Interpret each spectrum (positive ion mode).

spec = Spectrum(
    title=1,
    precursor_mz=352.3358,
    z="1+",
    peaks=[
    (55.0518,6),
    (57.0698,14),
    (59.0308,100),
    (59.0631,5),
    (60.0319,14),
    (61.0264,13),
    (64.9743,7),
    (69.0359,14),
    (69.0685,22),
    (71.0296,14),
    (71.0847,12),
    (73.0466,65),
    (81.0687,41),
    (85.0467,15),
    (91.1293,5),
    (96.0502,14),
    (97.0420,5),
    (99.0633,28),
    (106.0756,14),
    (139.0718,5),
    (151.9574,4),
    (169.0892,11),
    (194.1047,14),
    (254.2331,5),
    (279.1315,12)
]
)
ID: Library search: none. No confident formula. Small ions: 81.0687 C6H9+, 71.0847 C5H11+, 69.0685 C5H9+, 57.0698 C4H9+. tR 1585 s.

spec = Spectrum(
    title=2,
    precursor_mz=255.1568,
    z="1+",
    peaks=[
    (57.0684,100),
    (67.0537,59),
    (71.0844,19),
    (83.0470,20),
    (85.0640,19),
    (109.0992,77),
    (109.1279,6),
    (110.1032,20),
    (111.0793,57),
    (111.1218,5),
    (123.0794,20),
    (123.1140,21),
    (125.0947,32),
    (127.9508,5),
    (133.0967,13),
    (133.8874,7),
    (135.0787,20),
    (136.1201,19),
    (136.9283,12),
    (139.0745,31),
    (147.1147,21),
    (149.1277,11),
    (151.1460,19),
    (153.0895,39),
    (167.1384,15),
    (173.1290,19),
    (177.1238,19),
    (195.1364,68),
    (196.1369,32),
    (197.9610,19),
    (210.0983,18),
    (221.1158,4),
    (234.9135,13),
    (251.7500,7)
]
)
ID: Likely formula C14H22O4 ([M+H]+, ion C14H23O4+). tR 1586 s.
Annotated peaks: m/z 221.1158 C13H17O3+ (loss of CH6O); m/z 195.1364 C12H19O2+ (loss of C2H4O2); m/z 153.0895 C9H13O2+; m/z 151.1460 C11H19+; m/z 147.1147 C11H15+; m/z 139.0745 C8H11O2+; m/z 135.0787 C9H11O+; m/z 125.0947 C8H13O+; m/z 123.0794 C8H11O+; m/z 111.0793 C7H11O+; m/z 109.0992 C8H13+; m/z 85.0640 C5H9O+; m/z 71.0844 C5H11+; m/z 67.0537 C5H7+; m/z 57.0684 C4H9+

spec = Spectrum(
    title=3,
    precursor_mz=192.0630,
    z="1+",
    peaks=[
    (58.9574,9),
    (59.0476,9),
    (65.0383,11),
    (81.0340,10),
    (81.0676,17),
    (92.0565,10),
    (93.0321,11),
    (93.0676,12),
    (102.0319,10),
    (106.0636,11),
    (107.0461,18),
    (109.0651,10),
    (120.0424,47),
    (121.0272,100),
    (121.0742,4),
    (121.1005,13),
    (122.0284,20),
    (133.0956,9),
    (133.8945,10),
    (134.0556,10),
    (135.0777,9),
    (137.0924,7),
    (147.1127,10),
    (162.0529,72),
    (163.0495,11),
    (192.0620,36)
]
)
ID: Likely formula C10H9NO3 ([M+H]+, ion C10H10NO3+). A better scan would help confirm this. tR 1587 s.
Annotated peaks: m/z 192.0620 precursor; m/z 162.0529 C9H8NO2+ (loss of CH2O); m/z 121.0272 C7H5O2+ (loss of C3H5NO); m/z 120.0424 C7H6NO+ (loss of C3H4O2); m/z 106.0636 C7H8N+ (loss of C3H2O3); m/z 102.0319 C7H4N+ (loss of C3H6O3); m/z 93.0321 C6H5O+ (loss of C4H5NO2); m/z 65.0383 C5H5+

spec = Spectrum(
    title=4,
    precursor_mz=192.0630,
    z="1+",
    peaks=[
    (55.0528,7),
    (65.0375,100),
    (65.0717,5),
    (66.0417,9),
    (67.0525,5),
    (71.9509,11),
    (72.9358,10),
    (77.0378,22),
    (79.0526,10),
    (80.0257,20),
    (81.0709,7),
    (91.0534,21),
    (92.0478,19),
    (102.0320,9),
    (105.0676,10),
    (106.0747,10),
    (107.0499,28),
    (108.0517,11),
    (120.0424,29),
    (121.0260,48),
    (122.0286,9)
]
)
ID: Likely formula C10H9NO3 ([M+H]+, ion C10H10NO3+). tR 1588 s.
Annotated peaks: m/z 120.0424 C7H6NO+ (loss of C3H4O2); m/z 102.0320 C7H4N+ (loss of C3H6O3); m/z 92.0478 C6H6N+; m/z 91.0534 C7H7+; m/z 80.0257 C5H4O+•; m/z 79.0526 C6H7+; m/z 77.0378 C6H5+; m/z 65.0375 C5H5+; m/z 55.0528 C4H7+

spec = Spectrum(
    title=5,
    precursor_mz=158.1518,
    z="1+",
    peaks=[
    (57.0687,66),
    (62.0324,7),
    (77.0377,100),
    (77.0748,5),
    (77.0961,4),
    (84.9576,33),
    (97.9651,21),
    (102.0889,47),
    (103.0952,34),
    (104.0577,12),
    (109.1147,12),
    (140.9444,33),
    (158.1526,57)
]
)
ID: Best ion formula, uncertain: C9H20NO+. A better scan would help confirm this. tR 1590 s.

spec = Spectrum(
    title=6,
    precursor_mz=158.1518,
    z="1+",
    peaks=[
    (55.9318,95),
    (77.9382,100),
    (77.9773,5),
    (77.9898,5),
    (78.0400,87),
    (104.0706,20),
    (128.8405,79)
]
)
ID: Best ion formula, uncertain: C9H20NO+. A better scan would help confirm this. Much of the strong signal is not assigned to this ion. tR 1590 s.

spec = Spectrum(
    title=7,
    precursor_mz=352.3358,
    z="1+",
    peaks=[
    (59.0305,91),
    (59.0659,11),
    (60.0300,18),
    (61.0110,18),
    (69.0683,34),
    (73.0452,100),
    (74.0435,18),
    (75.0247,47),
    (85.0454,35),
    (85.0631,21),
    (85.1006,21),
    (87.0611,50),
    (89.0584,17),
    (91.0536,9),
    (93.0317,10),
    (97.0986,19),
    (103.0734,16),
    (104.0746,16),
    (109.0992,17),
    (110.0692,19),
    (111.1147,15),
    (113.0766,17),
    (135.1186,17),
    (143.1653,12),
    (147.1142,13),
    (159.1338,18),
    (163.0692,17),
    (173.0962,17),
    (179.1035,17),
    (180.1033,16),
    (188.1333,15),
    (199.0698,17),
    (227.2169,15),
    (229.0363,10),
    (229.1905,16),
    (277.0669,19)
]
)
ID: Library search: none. No confident formula. Small ions: 91.0536 C7H7+, 89.0584 C4H9O2+, 85.1006 C6H13+, 69.0683 C5H9+. Commonly read as 89.0584 (polyethylene glycol unit), though other structures fit. tR 1591 s.

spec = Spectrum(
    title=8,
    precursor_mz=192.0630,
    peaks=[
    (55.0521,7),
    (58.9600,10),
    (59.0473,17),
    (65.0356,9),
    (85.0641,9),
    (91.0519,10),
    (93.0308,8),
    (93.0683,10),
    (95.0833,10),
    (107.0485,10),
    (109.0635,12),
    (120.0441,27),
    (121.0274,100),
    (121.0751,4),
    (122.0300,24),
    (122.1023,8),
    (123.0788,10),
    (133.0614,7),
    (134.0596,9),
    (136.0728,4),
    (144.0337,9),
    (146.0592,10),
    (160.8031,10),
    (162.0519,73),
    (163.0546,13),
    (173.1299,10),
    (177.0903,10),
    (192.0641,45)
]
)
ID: Best ion formula, uncertain: C10H10NO3+. tR 1592 s.
Annotated peaks: m/z 192.0641 precursor; m/z 146.0592 C9H8NO+ (loss of CH2O2); m/z 134.0596 C8H8NO+ (loss of C2H2O2); m/z 121.0274 C7H5O2+ (loss of C3H5NO); m/z 120.0441 C7H6NO+ (loss of C3H4O2); m/z 109.0635 C7H9O+ (loss of C3HNO2); m/z 107.0485 C7H7O+ (loss of C3H3NO2); m/z 93.0683 C7H9+ (loss of C3HNO3)

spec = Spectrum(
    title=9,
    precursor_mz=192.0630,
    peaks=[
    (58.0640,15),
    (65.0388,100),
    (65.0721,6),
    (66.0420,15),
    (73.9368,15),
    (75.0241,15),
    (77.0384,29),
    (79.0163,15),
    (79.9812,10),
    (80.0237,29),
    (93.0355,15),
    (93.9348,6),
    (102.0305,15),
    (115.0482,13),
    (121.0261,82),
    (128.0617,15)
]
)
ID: Best ion formula, uncertain: C10H10NO3+. A better scan would help confirm this. tR 1593 s.

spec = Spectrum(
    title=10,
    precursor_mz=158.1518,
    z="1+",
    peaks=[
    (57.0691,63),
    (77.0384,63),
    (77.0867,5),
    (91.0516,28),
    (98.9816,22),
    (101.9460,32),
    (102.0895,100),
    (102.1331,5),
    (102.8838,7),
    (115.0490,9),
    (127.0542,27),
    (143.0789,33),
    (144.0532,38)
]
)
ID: The ion is C9H20NO+. A better scan would help confirm this. tR 1595 s.

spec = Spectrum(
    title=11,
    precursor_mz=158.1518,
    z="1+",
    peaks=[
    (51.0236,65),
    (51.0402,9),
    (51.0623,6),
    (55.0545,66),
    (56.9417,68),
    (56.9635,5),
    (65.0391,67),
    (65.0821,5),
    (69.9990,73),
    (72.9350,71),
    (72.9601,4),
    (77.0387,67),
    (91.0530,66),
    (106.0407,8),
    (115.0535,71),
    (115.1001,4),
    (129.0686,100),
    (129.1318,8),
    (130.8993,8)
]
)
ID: Best ion formula, uncertain: C9H20NO+. A better scan would help confirm this. Much of the strong signal is not assigned to this ion. tR 1595 s.

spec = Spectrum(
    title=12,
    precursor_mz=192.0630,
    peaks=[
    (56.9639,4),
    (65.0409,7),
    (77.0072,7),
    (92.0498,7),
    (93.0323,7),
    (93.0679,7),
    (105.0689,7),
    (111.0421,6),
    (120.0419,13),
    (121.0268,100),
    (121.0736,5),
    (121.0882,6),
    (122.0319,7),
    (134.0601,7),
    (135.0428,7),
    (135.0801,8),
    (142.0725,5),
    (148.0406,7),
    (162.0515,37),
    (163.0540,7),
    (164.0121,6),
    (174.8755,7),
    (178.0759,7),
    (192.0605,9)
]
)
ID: Best ion formula, uncertain: C10H10NO3+. tR 1596 s.
Annotated peaks: m/z 135.0428 C8H7O2+ (loss of C2H3NO); m/z 121.0268 C7H5O2+ (loss of C3H5NO); m/z 111.0421 C6H7O2+ (loss of C4H3NO); m/z 105.0689 C8H9+ (loss of C2HNO3); m/z 93.0323 C6H5O+ (loss of C4H5NO2); m/z 92.0498 C6H6N+

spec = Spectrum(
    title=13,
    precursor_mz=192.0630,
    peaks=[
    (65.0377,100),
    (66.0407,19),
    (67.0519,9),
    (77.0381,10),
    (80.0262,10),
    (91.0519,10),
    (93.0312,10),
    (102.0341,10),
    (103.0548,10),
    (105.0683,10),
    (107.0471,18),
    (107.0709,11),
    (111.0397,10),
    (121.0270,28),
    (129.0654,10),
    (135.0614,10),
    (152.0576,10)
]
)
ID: Best ion formula, uncertain: C10H10NO3+. A better scan would help confirm this. tR 1597 s.
Annotated peaks: m/z 121.0270 C7H5O2+ (loss of C3H5NO); m/z 105.0683 C8H9+ (loss of C2HNO3); m/z 77.0381 C6H5+; m/z 65.0377 C5H5+

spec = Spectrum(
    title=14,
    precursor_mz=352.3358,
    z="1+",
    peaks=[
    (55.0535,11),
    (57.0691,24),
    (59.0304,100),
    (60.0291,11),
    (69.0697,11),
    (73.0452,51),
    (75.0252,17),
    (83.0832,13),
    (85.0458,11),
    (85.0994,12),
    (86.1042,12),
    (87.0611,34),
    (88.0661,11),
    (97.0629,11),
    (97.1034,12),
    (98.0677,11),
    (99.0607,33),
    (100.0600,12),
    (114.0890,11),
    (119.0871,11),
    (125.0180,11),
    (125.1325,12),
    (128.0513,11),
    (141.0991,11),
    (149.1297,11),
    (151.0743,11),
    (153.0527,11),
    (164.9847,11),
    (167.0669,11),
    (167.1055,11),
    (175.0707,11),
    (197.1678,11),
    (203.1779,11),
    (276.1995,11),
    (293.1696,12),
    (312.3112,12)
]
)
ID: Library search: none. No confident formula. Small ions: 125.1325 C9H17+, 69.0697 C5H9+, 57.0691 C4H9+, 55.0535 C4H7+. tR 1597 s.

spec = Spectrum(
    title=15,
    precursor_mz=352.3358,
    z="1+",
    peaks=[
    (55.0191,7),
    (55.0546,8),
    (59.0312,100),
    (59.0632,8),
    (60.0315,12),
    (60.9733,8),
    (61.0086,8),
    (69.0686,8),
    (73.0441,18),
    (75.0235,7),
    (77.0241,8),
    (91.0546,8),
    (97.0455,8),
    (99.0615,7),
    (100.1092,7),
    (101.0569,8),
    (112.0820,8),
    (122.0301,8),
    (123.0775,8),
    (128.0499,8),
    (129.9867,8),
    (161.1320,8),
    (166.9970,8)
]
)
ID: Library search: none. No confident formula. Small ions: 69.0686 C5H9+, 55.0546 C4H7+. tR 1598 s.

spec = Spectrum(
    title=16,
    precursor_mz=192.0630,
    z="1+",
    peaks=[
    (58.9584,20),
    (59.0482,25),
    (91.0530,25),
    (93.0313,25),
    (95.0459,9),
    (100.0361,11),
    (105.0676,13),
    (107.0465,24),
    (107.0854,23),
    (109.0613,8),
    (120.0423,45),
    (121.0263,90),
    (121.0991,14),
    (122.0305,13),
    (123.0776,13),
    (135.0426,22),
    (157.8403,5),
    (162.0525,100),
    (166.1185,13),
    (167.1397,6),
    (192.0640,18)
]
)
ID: Best ion formula, uncertain: C10H10NO3+. A better scan would help confirm this. Much of the strong signal is not assigned to this ion. tR 1600 s.

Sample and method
MS platform: 6520 Quadrupole Time-of-Flight LC/MS
Sample: run type: blank
Study: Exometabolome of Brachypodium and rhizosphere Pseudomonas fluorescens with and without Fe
Keywords: Grass, Pseudomonas, Iron deficiency, Phytosiderophore
Repository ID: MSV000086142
